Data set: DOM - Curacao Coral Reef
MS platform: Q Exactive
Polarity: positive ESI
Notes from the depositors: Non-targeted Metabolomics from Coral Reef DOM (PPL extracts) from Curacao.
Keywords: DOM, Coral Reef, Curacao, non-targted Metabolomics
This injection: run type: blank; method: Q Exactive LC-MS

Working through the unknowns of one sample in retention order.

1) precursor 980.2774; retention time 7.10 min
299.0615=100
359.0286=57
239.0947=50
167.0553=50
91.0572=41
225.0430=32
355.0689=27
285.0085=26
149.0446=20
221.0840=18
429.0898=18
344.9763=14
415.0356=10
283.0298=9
Reads as siloxane background ion.

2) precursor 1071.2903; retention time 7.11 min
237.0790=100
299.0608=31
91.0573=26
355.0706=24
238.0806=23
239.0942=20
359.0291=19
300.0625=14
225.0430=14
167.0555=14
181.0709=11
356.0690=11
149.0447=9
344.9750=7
No confident formula. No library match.

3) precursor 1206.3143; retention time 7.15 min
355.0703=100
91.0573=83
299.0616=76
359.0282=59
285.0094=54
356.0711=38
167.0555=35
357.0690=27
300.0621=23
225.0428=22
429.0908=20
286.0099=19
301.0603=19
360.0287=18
Reads as siloxane background ion.

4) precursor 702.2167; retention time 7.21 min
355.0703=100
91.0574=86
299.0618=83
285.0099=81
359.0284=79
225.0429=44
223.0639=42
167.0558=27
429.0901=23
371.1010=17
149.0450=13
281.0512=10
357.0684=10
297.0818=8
Reads as siloxane background ion.

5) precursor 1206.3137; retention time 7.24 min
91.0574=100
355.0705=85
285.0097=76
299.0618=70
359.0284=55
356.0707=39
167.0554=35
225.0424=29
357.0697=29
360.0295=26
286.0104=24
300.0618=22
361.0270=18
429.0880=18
Reads as siloxane background ion.

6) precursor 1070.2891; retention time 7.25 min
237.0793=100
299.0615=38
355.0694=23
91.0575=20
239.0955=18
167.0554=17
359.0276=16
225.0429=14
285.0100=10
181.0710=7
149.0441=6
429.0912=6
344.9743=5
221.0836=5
Reads as siloxane background ion.

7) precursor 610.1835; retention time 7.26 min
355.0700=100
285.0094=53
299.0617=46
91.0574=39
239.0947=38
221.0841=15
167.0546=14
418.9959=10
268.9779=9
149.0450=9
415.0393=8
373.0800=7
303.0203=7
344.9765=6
Reads as siloxane background ion.

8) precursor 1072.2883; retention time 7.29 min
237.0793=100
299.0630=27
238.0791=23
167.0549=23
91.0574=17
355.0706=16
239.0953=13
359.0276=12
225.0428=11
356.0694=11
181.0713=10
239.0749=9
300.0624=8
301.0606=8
Reads as siloxane background ion.

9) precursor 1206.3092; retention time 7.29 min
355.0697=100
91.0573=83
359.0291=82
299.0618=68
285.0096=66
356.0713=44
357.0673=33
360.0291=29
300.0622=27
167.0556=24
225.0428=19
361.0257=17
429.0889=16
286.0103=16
Reads as siloxane background ion.

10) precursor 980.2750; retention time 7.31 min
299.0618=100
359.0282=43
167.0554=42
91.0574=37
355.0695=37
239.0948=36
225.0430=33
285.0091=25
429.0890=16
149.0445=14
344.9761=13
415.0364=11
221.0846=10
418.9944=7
Reads as siloxane background ion.

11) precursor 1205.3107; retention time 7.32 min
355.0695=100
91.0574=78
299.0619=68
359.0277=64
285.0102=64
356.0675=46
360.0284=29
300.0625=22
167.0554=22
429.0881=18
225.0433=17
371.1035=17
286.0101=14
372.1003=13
Reads as siloxane background ion.

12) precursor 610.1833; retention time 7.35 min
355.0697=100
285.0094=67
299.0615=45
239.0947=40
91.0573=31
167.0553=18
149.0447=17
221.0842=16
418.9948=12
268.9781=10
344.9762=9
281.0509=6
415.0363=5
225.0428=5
Reads as siloxane background ion.

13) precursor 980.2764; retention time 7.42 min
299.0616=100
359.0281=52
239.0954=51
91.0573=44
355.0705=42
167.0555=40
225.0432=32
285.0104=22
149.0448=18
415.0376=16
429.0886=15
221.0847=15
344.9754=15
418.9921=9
Reads as siloxane background ion.

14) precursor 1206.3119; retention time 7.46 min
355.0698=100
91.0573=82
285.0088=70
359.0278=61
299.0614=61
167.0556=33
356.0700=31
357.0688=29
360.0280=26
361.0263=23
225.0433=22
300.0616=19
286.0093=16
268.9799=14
Reads as siloxane background ion.

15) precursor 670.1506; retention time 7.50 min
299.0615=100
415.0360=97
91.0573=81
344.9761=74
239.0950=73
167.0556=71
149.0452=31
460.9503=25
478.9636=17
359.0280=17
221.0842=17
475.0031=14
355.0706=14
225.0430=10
Reads as siloxane background ion.

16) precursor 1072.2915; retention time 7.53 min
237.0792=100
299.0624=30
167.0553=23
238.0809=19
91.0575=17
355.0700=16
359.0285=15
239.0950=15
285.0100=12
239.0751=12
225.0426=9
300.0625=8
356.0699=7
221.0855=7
Reads as siloxane background ion.

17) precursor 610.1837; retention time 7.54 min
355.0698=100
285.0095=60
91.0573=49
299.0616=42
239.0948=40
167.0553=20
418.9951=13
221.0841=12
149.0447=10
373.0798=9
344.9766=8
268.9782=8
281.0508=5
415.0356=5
Reads as siloxane background ion.

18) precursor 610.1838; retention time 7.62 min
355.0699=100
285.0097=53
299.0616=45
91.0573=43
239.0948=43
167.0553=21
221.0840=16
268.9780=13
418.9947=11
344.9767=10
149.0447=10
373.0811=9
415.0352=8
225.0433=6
Reads as siloxane background ion.

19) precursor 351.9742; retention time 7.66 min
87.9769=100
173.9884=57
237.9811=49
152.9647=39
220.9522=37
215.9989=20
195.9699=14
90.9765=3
Reads as inorganic or metal-containing ion.

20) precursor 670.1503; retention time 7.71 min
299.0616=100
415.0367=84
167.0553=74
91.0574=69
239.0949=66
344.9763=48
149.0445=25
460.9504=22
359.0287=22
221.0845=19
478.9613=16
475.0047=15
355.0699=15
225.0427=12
Reads as siloxane background ion.

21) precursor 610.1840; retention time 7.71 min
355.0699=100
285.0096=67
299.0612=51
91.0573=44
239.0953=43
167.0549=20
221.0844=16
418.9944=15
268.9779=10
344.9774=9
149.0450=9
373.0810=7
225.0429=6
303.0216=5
Reads as siloxane background ion.

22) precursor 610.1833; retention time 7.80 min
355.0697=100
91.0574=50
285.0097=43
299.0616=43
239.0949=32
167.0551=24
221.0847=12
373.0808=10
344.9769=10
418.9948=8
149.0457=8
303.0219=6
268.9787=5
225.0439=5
Reads as siloxane background ion.

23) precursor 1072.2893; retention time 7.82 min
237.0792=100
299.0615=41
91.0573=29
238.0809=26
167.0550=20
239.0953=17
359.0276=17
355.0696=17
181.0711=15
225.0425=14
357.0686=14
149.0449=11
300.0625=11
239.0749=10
Reads as siloxane background ion.

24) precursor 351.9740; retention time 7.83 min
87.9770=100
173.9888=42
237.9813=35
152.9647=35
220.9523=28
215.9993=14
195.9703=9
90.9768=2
Reads as inorganic or metal-containing ion.

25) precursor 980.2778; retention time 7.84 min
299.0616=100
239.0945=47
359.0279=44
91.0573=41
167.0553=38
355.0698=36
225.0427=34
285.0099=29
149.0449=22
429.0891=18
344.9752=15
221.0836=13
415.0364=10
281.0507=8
Reads as siloxane background ion.

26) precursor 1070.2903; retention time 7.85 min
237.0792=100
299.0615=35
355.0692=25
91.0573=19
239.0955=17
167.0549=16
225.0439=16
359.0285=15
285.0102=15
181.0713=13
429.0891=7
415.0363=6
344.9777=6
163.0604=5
Reads as siloxane background ion.

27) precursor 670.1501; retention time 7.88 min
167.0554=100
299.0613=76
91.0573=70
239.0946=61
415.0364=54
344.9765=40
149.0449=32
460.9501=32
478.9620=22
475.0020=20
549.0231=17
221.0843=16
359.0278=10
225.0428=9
Reads as siloxane background ion.

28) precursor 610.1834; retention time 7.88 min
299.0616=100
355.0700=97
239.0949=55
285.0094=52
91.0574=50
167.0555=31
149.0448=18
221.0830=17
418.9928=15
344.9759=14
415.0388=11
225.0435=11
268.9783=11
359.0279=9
Reads as siloxane background ion.

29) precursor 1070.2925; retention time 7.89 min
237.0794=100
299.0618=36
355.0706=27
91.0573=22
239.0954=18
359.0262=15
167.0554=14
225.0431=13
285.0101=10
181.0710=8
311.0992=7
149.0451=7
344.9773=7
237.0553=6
Reads as siloxane background ion.
